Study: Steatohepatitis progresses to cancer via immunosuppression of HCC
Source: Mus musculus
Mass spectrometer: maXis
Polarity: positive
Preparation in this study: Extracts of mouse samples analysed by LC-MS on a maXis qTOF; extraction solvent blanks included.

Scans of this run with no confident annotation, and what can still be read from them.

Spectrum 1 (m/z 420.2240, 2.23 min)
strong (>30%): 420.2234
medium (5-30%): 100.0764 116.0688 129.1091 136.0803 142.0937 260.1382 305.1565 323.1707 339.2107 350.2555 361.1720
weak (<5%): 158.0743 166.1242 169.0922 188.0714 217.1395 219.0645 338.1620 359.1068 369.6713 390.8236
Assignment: Ion formula C20H30N5O5+; adduct and structure open. A better scan would help confirm this.

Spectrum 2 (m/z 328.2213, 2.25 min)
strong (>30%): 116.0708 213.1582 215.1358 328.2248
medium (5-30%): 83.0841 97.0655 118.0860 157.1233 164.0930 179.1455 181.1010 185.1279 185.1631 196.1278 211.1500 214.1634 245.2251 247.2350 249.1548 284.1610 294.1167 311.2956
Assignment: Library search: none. No confident formula. Fragments with one fitting formula: 164.0930 C7H10N5+, 118.0860 C5H12NO2+, 116.0708 C5H10NO2+.

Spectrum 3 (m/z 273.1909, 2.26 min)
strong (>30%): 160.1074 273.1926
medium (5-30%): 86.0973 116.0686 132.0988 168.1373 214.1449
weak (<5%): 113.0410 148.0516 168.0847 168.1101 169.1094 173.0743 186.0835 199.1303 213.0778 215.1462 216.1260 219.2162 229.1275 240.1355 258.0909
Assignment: Best ion formula, uncertain: C12H25N4O3+. A better scan would help confirm this.

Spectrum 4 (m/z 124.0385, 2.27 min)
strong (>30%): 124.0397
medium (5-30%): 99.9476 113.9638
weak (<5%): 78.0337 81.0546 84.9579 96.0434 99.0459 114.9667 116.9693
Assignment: Best ion formula, uncertain: C6H6NO2+.

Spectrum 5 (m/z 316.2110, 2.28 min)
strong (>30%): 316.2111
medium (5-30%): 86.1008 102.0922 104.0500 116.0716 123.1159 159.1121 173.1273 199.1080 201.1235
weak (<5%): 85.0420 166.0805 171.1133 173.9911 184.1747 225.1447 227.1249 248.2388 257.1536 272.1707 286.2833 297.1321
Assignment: Ion formula C16H30NO5+; adduct and structure open. A better scan would help confirm this.

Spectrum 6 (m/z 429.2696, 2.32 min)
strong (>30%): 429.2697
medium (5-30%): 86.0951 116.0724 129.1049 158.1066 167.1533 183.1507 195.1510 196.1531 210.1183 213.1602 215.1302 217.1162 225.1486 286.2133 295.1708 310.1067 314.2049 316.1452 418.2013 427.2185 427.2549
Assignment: Best ion formula, uncertain: C20H37N4O6+. A better scan would help confirm this.

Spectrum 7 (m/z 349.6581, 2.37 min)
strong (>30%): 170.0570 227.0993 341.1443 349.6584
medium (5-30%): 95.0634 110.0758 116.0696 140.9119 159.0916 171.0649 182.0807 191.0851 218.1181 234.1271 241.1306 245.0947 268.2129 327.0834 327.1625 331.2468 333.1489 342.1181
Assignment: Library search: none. No confident formula.

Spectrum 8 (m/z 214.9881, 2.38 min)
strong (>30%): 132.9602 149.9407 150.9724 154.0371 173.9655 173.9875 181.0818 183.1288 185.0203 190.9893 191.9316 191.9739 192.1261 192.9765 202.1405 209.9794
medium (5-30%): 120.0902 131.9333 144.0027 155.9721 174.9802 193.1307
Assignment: Likely inorganic or metal-containing ion. A better scan would help confirm this. (p = 0.71)
